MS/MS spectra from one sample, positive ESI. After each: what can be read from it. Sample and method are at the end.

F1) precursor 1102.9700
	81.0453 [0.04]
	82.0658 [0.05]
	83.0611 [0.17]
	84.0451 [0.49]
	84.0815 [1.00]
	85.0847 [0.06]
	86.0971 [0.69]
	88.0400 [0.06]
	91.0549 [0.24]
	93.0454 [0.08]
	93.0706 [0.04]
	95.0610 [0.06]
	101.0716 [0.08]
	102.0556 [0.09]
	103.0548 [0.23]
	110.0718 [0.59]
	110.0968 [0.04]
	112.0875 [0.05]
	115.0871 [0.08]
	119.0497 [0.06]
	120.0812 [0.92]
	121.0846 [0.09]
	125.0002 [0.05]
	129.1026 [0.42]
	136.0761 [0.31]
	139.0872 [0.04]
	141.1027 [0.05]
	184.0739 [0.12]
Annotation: By mass alone: 120.0812 C8H10N+, 115.0871 C5H11N2O+, 112.0875 C5H10N3+, 110.0718 C5H8N3+, 103.0548 C8H7+, 102.0556 C4H8NO2+, 101.0716 C4H9N2O+, 95.0610 C5H7N2+, 93.0454 C5H5N2+, 91.0549 C7H7+, 88.0400 C3H6NO2+, 86.0971 C5H12N+, 84.0815 C5H10N+, 84.0451 C4H6NO+, 83.0611 C4H7N2+. Elutes at 2.5 min.

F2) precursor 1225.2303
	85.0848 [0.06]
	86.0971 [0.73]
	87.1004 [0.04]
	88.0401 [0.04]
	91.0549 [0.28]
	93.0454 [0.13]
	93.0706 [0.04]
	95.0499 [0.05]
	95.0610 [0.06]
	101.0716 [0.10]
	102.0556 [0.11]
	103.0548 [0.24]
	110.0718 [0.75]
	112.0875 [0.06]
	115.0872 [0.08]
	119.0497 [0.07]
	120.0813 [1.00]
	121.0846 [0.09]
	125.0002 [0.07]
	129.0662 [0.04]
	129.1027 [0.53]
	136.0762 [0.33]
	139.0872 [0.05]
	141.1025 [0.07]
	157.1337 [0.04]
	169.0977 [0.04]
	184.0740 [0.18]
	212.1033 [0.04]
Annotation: By mass alone: 120.0813 C8H10N+, 115.0872 C5H11N2O+, 112.0875 C5H10N3+, 110.0718 C5H8N3+, 103.0548 C8H7+, 102.0556 C4H8NO2+, 101.0716 C4H9N2O+, 95.0610 C5H7N2+, 95.0499 C6H7O+, 93.0454 C5H5N2+, 91.0549 C7H7+, 86.0971 C5H12N+. Elutes at 2.5 min.

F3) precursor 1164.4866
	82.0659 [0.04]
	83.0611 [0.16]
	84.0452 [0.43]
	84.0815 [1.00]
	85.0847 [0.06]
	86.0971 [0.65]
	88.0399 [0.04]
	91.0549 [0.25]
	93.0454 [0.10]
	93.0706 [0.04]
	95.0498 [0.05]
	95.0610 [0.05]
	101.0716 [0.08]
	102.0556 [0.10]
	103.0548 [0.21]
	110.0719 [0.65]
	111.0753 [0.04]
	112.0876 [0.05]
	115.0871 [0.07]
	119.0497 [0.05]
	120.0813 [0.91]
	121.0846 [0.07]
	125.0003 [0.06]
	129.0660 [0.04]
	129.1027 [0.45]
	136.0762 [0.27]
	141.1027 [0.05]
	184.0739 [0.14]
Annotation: By mass alone: 120.0813 C8H10N+, 115.0871 C5H11N2O+, 110.0719 C5H8N3+, 103.0548 C8H7+, 102.0556 C4H8NO2+, 101.0716 C4H9N2O+, 93.0454 C5H5N2+, 91.0549 C7H7+, 86.0971 C5H12N+, 84.0815 C5H10N+, 84.0452 C4H6NO+, 83.0611 C4H7N2+. Elutes at 2.5 min.

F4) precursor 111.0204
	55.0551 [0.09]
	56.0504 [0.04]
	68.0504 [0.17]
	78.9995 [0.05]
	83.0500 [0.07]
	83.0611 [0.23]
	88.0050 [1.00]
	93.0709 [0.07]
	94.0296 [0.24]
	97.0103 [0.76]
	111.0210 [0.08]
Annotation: Not annotated. Elutes at 2.5 min.

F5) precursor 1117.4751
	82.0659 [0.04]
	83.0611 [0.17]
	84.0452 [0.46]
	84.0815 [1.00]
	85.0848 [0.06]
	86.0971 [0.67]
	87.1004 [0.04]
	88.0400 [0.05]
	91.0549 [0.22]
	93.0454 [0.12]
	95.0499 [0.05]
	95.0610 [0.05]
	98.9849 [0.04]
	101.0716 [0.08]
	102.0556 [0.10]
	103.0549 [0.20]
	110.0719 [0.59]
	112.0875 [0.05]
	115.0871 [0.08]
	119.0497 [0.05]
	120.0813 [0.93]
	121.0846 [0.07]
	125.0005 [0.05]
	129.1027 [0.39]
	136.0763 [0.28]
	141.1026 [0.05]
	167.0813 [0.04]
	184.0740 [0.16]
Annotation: By mass alone: 136.0763 C8H10NO+, 120.0813 C8H10N+, 115.0871 C5H11N2O+, 112.0875 C5H10N3+, 110.0719 C5H8N3+, 103.0549 C8H7+, 102.0556 C4H8NO2+, 101.0716 C4H9N2O+, 93.0454 C5H5N2+, 91.0549 C7H7+, 86.0971 C5H12N+, 84.0815 C5H10N+, 84.0452 C4H6NO+, 83.0611 C4H7N2+. Elutes at 2.5 min.

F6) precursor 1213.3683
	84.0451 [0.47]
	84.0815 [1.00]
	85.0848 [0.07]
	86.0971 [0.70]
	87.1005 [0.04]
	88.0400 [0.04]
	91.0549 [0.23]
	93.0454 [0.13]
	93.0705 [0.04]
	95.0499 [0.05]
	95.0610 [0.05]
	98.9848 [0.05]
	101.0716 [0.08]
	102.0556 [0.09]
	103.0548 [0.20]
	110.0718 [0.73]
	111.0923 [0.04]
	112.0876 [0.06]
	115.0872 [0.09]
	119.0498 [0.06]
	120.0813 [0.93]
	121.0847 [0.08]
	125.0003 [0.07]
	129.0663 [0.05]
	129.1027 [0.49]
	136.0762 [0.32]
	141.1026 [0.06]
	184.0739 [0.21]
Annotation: By mass alone: 129.0663 C5H9N2O2+, 120.0813 C8H10N+, 115.0872 C5H11N2O+, 112.0876 C5H10N3+, 110.0718 C5H8N3+, 103.0548 C8H7+, 102.0556 C4H8NO2+, 101.0716 C4H9N2O+, 95.0610 C5H7N2+, 93.0454 C5H5N2+, 91.0549 C7H7+, 86.0971 C5H12N+, 84.0815 C5H10N+, 84.0451 C4H6NO+. Elutes at 2.5 min.

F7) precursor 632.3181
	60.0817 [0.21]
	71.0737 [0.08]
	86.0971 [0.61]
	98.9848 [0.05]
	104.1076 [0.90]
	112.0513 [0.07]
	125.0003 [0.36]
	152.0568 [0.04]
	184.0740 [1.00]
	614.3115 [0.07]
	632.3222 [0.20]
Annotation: By mass alone: 112.0513 C4H6N3O+, 104.1076 C5H14NO+, 86.0971 C5H12N+, 60.0817 C3H10N+. Elutes at 2.5 min.

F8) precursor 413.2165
	55.0551 [0.13] C4H7+
	79.0551 [0.26] C6H7+
	81.0707 [0.13] C6H9+
	93.0705 [0.11] C7H9+
	97.0655 [0.17] C6H9O+
	111.0447 [0.12] C6H7O2+
	113.0603 [0.11] C6H9O2+
	123.0447 [0.12] C7H7O2+
	135.0446 [1.00] C8H7O2+
	137.0601 [0.18] C8H9O2+
	147.0446 [0.17] C9H7O2+
	163.0393 [0.13] C9H7O3+
	185.0600 [0.11] C12H9O2+
	187.0756 [0.15] C12H11O2+
	201.0915 [0.26] C13H13O2+
	205.1231 [0.28] C13H17O2+
	215.1070 [0.45] C14H15O2+
	229.0872 [0.22]
	233.1177 [0.42] C14H17O3+
	247.0974 [0.30]
	247.1333 [0.30] C15H19O3+
	257.0820 [0.24]
	285.1491 [0.19] C18H21O3+
	299.1637 [0.14]
	327.1590 [0.44]
	367.2093 [0.12]
	377.1965 [0.11] C21H29O6+
	395.2085 [0.26] C21H31O7+
Annotation: Ion formula probably C21H33O8+. Confidence 0.78. Elutes at 2.5 min.

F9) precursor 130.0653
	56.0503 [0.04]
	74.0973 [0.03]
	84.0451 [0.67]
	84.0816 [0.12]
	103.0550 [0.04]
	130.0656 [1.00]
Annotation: Composition C9H8N+; not identified further. Possibly formed in the source. Elutes at 2.6 min.

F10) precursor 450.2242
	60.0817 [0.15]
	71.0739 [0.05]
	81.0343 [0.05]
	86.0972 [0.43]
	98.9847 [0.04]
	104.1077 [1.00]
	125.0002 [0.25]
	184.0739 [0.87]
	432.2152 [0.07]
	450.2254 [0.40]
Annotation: Ranked ion formulas (unconfirmed): C20H37NO8P+, score 0.73; C25H33NNaO5+, score 0.08. If right, neutral C20H36NO8P, [M+H]+. Assuming C20H37NO8P+: assigned ions: 432.2152 C20H35NO7P+, 184.0739 C5H15NO4P+, 125.0002 C2H6O4P+, 104.1077 C5H14NO+, 86.0972 C5H12N+, 81.0343 C5H5O+, 60.0817 C3H10N+. Elutes at 2.6 min.

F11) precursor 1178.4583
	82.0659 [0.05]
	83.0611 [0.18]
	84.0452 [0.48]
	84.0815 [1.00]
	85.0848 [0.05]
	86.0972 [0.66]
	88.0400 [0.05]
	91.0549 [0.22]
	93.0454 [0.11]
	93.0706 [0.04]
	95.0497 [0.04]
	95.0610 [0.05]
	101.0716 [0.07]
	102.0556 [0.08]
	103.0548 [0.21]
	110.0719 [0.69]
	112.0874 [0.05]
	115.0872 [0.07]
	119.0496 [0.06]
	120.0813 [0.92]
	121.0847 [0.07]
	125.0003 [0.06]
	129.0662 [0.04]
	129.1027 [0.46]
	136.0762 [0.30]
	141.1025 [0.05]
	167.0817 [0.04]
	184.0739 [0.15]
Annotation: By mass alone: 136.0762 C8H10NO+, 120.0813 C8H10N+, 115.0872 C5H11N2O+, 112.0874 C5H10N3+, 110.0719 C5H8N3+, 103.0548 C8H7+, 102.0556 C4H8NO2+, 101.0716 C4H9N2O+, 95.0610 C5H7N2+, 93.0454 C5H5N2+, 91.0549 C7H7+, 88.0400 C3H6NO2+, 86.0972 C5H12N+, 84.0815 C5H10N+, 84.0452 C4H6NO+, 83.0611 C4H7N2+. Elutes at 2.6 min.

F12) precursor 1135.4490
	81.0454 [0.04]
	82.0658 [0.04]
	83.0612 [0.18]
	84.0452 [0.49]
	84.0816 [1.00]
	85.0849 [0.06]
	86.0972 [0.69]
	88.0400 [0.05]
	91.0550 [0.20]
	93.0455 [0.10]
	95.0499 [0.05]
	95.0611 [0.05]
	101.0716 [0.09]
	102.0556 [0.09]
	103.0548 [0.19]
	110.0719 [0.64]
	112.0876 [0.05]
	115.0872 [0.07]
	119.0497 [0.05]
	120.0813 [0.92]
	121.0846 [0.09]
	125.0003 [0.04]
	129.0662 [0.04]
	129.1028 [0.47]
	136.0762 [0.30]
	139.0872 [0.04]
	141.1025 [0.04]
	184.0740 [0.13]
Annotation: By mass alone: 129.1028 C6H13N2O+, 120.0813 C8H10N+, 115.0872 C5H11N2O+, 112.0876 C5H10N3+, 110.0719 C5H8N3+, 103.0548 C8H7+, 102.0556 C4H8NO2+, 101.0716 C4H9N2O+, 95.0611 C5H7N2+, 93.0455 C5H5N2+, 91.0550 C7H7+, 88.0400 C3H6NO2+, 86.0972 C5H12N+, 84.0816 C5H10N+, 84.0452 C4H6NO+, 83.0612 C4H7N2+. Elutes at 2.6 min.

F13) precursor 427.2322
	55.0187 [0.11] C3H3O+
	79.0551 [0.16] C6H7+
	97.0654 [0.20] C6H9O+
	123.0445 [0.15] C7H7O2+
	125.0601 [0.12] C7H9O2+
	131.0498 [0.16] C9H7O+
	135.0446 [1.00] C8H7O2+
	137.0601 [0.15] C8H9O2+
	147.0442 [0.17] C9H7O2+
	163.0395 [0.19] C9H7O3+
	187.0761 [0.11] C12H11O2+
	201.0916 [0.19] C13H13O2+
	205.1228 [0.27] C13H17O2+
	215.1073 [0.52] C14H15O2+
	229.0869 [0.24] C14H13O3+
	229.1223 [0.15]
	233.1172 [0.28]
	247.0970 [0.24]
	247.1335 [0.50] C15H19O3+
	257.0817 [0.13]
	285.1491 [0.14]
	299.1639 [0.18]
	325.1296 [0.12] C16H21O7+
	327.1597 [0.30] C20H23O4+
	345.1695 [0.18]
	367.2109 [0.16]
	377.1973 [0.12] C21H29O6+
	395.2076 [0.29] C21H31O7+
Annotation: Ion formula probably C22H35O8+. Confidence 0.52. Elutes at 2.6 min.

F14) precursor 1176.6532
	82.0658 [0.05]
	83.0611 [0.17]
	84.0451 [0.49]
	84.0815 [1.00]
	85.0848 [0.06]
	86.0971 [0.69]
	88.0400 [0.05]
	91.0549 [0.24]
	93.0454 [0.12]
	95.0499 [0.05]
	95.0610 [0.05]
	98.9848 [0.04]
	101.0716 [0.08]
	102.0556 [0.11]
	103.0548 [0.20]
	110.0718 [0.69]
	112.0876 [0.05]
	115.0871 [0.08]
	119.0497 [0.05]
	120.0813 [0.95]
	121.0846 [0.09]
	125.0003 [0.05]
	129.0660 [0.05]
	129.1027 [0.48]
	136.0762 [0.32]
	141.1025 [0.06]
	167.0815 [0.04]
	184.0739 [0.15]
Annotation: By mass alone: 120.0813 C8H10N+, 115.0871 C5H11N2O+, 112.0876 C5H10N3+, 110.0718 C5H8N3+, 103.0548 C8H7+, 102.0556 C4H8NO2+, 101.0716 C4H9N2O+, 95.0610 C5H7N2+, 93.0454 C5H5N2+, 91.0549 C7H7+, 86.0971 C5H12N+, 84.0815 C5H10N+, 84.0451 C4H6NO+, 83.0611 C4H7N2+, 82.0658 C5H8N+. Elutes at 2.6 min.

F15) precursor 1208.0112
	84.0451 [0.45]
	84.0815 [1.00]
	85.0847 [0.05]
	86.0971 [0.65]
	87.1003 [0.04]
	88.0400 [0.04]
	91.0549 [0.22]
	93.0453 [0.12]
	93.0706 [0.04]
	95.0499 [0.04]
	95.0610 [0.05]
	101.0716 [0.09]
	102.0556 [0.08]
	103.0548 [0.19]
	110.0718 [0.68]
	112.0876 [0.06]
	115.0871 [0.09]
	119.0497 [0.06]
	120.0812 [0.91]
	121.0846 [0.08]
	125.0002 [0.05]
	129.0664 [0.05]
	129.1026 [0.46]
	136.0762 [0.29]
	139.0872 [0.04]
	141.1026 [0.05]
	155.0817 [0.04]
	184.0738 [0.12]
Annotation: By mass alone: 120.0812 C8H10N+, 115.0871 C5H11N2O+, 112.0876 C5H10N3+, 110.0718 C5H8N3+, 103.0548 C8H7+, 102.0556 C4H8NO2+, 101.0716 C4H9N2O+, 95.0610 C5H7N2+, 93.0453 C5H5N2+, 91.0549 C7H7+, 86.0971 C5H12N+, 84.0815 C5H10N+, 84.0451 C4H6NO+. Elutes at 2.6 min.

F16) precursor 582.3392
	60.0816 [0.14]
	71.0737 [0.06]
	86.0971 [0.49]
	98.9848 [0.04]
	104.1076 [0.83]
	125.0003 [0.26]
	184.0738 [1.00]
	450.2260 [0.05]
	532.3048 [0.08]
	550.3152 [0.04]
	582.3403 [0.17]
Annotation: Ranked ion formulas (unconfirmed): C27H53NO10P+, score 0.66; C32H49NNaO7+, score 0.29. If right, neutral C27H52NO10P, [M+H]+. Assuming C27H53NO10P+: fragment formulas: 532.3048 C26H47NO8P+, 450.2260 C20H37NO8P+, 184.0738 C5H15NO4P+, 125.0003 C2H6O4P+, 104.1076 C5H14NO+, 86.0971 C5H12N+, 60.0816 C3H10N+. Elutes at 2.6 min.

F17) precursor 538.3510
	60.0817 [0.17] C3H10N+
	71.0738 [0.06]
	86.0972 [0.52] C5H12N+
	98.9848 [0.04]
	104.1077 [0.88] C5H14NO+
	125.0003 [0.29] C2H6O4P+
	184.0739 [1.00] C5H15NO4P+
	502.3303 [0.05] C26H49NO6P+
	520.3411 [0.45] C26H51NO7P+
	538.3500 [0.09] precursor
Annotation: Likely formula C26H52NO8P ([M+H]+, ion C26H53NO8P+). Confidence 0.96. Elutes at 2.7 min.

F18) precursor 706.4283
	60.0817 [0.06] C3H10N+
	71.0738 [0.03]
	86.0972 [0.32] C5H12N+
	98.9848 [0.03]
	104.1077 [0.03]
	125.0003 [0.21] C2H6O4P+
	184.0739 [1.00] C5H15NO4P+
Annotation: Ion formula probably C35H65NO11P+. Elutes at 2.8 min.

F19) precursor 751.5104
	57.0708 [0.16] C4H9+
	209.1291 [0.07] C11H17N2O2+
	218.1295 [0.03]
	275.1760 [0.05]
	292.2025 [0.05]
	293.1866 [0.06]
	302.1869 [0.10]
	376.2601 [1.00]
Annotation: Ion formula probably C42H67N6O6+. Confidence 0.81. Elutes at 2.8 min.

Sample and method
Organism: Mus musculus
Instrument: Q Exactive Plus
Study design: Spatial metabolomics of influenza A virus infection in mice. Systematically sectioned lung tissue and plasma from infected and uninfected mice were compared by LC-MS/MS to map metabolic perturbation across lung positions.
Sample: latitude and longitude as deposited: 35.19 N, 97.44 W; extract: methanol-water then dichloromethane-methanol; material: plasma; method: C8 reverse phase, positive polarity, ddMS2, Q Exactive Plus; health: healthy; treatment: uninfected control
Title: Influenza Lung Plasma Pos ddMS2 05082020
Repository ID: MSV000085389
